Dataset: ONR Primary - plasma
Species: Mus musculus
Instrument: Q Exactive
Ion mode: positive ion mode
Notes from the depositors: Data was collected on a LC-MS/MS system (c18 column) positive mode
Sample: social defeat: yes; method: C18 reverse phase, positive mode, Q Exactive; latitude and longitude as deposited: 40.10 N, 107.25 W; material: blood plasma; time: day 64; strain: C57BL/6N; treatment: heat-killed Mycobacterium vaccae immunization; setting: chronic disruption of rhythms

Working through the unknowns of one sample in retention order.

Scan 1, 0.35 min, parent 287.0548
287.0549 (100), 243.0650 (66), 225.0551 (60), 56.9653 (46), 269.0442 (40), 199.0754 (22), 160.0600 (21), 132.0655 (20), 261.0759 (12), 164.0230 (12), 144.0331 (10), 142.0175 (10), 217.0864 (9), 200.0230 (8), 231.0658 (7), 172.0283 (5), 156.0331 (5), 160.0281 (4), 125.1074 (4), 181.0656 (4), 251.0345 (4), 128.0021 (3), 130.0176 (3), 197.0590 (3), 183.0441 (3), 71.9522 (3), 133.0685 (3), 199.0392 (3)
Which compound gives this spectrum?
Neutral losses: H2O to 269.0442, CO2 to 243.0650. Low-mass fragments fit 132.0655 C5H10NO3+. No confident formula. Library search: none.

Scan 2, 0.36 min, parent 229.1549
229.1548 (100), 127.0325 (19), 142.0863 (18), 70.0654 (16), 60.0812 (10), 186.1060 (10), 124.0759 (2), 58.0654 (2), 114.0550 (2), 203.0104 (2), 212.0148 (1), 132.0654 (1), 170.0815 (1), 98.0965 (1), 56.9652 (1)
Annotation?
The ion is C11H21N2O3+. Likely class: Carboxylic acids and derivatives. Estimated probability 0.99.
Chance of each structure for C11H20N2O3 [M]+: Tmap, CC(C(=O)N1CCCC1C(=O)[O-])[N+](C)(C)C, p=0.30; none of these, p=0.70
Peaks: 229.1548 C11H21N2O3+ precursor; 170.0815 C8H12NO3+; 142.0863 C7H12NO2+; 132.0654 C5H10NO3+; 124.0759 C7H10NO+; 114.0550 C5H8NO2+; 70.0654 C4H8N+; 60.0812 C3H10N+; 58.0654 C3H8N+

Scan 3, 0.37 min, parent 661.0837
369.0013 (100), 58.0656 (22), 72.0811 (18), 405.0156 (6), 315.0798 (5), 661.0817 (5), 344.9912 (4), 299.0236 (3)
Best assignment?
Low-mass fragments fit 72.0811 C4H10N+, 58.0656 C3H8N+. No confident formula. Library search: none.

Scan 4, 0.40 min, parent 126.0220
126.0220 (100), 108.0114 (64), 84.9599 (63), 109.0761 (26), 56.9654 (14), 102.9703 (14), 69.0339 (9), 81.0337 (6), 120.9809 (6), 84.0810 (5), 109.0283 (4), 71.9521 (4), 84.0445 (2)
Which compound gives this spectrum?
Best structure, with high confidence: Taurine, NCCS(=O)(=O)O (C2H7NO3S, [M+H]+).

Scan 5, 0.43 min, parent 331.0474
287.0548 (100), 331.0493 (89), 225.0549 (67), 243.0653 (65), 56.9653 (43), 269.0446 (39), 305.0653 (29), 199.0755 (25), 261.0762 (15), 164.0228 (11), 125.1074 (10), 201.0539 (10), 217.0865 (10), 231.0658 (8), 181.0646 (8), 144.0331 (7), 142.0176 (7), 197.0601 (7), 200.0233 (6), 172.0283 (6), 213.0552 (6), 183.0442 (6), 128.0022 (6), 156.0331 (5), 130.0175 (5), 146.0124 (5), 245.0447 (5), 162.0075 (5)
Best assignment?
Reads as calcium adduct ion (CaC15H15O6+). Estimated probability 0.77.

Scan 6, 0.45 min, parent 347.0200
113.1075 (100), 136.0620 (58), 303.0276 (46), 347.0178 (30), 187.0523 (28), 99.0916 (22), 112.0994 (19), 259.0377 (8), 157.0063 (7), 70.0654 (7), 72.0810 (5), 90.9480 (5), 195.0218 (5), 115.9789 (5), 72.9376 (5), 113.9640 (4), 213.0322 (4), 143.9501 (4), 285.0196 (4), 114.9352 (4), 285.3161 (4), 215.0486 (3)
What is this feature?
Low-mass fragments fit 136.0620 C5H6N5+, 113.1075 C6H13N2+, 99.0916 C5H11N2+, 72.0810 C4H10N+, 70.0654 C4H8N+. Often a marker: 136.0620 (protonated adenine); isomers are possible. No confident formula. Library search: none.

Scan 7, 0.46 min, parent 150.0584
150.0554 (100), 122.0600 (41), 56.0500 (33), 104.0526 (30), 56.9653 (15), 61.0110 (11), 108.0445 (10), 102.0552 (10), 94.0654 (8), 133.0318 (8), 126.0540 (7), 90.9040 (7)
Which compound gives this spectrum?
Neutral losses: NH3 to 133.0318, CH2O2 to 104.0526, CH4S to 102.0552. Low-mass fragments fit 102.0552 C4H8NO2+, 56.0500 C3H6N+. No confident formula. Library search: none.

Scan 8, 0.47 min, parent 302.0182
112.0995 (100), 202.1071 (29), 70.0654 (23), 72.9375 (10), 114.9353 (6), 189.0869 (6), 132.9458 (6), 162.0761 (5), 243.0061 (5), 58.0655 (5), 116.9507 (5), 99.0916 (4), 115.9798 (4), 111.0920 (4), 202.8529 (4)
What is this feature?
Low-mass fragments fit 162.0761 C6H12NO4+, 70.0654 C4H8N+. Often a marker: 70.0654 (proline immonium); isomers are possible. Tentative formulas, best first: C11H13ClN3OS2+, score 0.18. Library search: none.

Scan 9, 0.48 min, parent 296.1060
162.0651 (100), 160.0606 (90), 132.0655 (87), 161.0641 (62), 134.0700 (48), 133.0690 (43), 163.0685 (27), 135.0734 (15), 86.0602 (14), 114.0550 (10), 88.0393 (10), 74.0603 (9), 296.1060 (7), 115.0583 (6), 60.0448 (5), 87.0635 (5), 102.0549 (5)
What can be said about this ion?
Low-mass fragments fit 132.0655 C5H10NO3+, 114.0550 C5H8NO2+, 88.0393 C3H6NO2+, 86.0602 C4H8NO+, 74.0603 C3H8NO+, 60.0448 C2H6NO+. No confident formula. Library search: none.

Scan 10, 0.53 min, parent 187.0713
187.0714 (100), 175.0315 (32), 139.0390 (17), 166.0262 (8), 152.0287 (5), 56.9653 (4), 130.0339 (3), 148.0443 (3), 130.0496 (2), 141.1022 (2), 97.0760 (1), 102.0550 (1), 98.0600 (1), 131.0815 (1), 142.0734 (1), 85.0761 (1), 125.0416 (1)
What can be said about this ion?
Best ion formula, uncertain: C7H11N2O4+. This spectrum alone may not be enough to confirm it.

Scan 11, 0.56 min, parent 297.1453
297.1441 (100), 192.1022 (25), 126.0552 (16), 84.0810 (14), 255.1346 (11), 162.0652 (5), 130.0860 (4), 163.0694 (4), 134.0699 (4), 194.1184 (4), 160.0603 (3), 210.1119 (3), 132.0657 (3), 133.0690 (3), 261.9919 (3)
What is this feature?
C14H21N2O5+; most likely C14H20N2O5 as [M+H]+. No structure assigned. Likely class: Carboxylic acids and derivatives. Estimated probability 0.80.
Chance of each structure for C14H20N2O5 [M+H]+: CC(=O)NC(CCCCn1cc(O)c(=O)cc1C)C(=O)O (in silico), p=0.10; CC(=O)NC(CCCCn1ccc(=O)c(O)c1C)C(=O)O (in silico), p=0.05; CC(=O)NC(CCCCNCC(=O)c1ccco1)C(=O)O (in silico), p=0.03; none of these, p=0.82
Peaks: 297.1441 C14H21N2O5+ precursor; 255.1346 C12H19N2O4+; 210.1119 C11H16NO3+; 194.1184 C11H16NO2+; 192.1022 C11H14NO2+; 160.0603 C6H10NO4+; 132.0657 C5H10NO3+; 130.0860 C6H12NO2+; 126.0552 C6H8NO2+; 84.0810 C5H10N+

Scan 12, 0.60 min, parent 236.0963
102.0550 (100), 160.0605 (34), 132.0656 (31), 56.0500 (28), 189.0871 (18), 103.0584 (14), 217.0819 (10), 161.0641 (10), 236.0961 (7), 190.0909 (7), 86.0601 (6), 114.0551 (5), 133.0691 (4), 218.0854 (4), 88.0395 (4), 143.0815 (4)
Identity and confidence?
[M+H]+ of C8H14N2O6; best candidate, uncertain: Ethylenediaminetriacetic acid, O=C(O)CNCCN(CC(=O)O)CC(=O)O. The selected precursor is its M+1 isotope peak. Estimated probability 0.65.

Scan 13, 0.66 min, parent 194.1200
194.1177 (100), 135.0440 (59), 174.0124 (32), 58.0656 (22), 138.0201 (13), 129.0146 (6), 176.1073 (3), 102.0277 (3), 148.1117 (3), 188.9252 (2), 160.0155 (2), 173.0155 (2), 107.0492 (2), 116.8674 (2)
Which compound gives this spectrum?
C11H16NO2+; most likely C11H15NO2 as [M+H]+. No structure assigned. Estimated probability 0.89.
Chance of each structure for C11H15NO2 [M+H]+: Butyl 4-aminobenzoate, CCCCOC(=O)c1ccc(N)cc1, p=0.17; none of these, p=0.83
Peaks: 194.1177 C11H16NO2+ precursor; 176.1073 C11H14NO+; 148.1117 C10H14N+; 135.0440 C8H7O2+; 58.0656 C3H8N+

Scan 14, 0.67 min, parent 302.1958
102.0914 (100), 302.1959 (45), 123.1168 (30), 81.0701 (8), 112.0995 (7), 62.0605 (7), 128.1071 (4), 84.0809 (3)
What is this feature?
[M+H]+ of C15H27NO5; best candidate, uncertain: CC1(C)CC(OC(=O)CCC(=O)O)CC(C)(C)N1CCO. Estimated probability 0.65.
Chance of each structure for C15H27NO5 [M+H]+: CC1(C)CC(OC(=O)CCC(=O)O)CC(C)(C)N1CCO, p=0.65; CC1(C)CC(O)CC(C)(C)N1CCOC(=O)CCC(=O)O, p=0.05; CCON1C(C)(C)CC(OC(=O)CCC(=O)O)CC1(C)C, p=0.04; CC(O)N1C(C)(C)CC(OC(=O)CCC(=O)O)CC1(C)C, p=0.03; none of these, p=0.23
Peaks: 302.1959 C15H28NO5+ precursor; 123.1168 C9H15+; 102.0914 C5H12NO+; 81.0701 C6H9+; 62.0605 C2H8NO+

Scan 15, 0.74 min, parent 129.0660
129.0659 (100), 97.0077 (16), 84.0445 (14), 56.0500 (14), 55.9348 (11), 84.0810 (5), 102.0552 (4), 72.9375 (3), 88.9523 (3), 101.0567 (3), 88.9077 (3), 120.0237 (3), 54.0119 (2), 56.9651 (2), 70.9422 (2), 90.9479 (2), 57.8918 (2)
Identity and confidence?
Best ion formula, uncertain: C5H9N2O2+. This spectrum alone may not be enough to confirm it.

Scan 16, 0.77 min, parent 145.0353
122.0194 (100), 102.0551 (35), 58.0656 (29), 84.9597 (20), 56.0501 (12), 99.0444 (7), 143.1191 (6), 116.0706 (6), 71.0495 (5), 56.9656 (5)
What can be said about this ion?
No confident formula. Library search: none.

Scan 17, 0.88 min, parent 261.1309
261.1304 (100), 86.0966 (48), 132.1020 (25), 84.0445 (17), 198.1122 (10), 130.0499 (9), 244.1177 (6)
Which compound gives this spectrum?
Low-mass fragments fit 132.1020 C6H14NO2+, 86.0966 C5H12N+, 84.0445 C4H6NO+. Often a marker: 86.0966 (leucine or isoleucine immonium), 84.0445 (glutamate or glutamine fragment); isomers are possible. No confident formula. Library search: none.

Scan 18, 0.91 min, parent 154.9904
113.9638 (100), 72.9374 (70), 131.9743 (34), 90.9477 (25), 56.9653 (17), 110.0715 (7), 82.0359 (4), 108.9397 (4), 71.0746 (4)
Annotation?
Reads as inorganic or metal-containing ion. Estimated probability 0.80.

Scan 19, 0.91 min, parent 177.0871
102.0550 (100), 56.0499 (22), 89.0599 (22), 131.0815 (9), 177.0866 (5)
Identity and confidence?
[M+H]+ of C6H12N2O4; best candidate, uncertain: Ethylenediaminediacetic acid, O=C(O)CNCCNCC(=O)O. Estimated probability 0.69.
Chance of each structure for C6H12N2O4 [M+H]+: Ethylenediaminediacetic acid, O=C(O)CNCCNCC(=O)O, p=0.69; 2-amino-4-(2-aminoacetyl)oxybutanoic acid, NCC(=O)OCCC(N)C(=O)O, p=0.06; none of these, p=0.25
Peaks: 177.0866 C6H13N2O4+ precursor; 131.0815 C5H11N2O2+; 102.0550 C4H8NO2+; 89.0599 C4H9O2+; 56.0499 C3H6N+
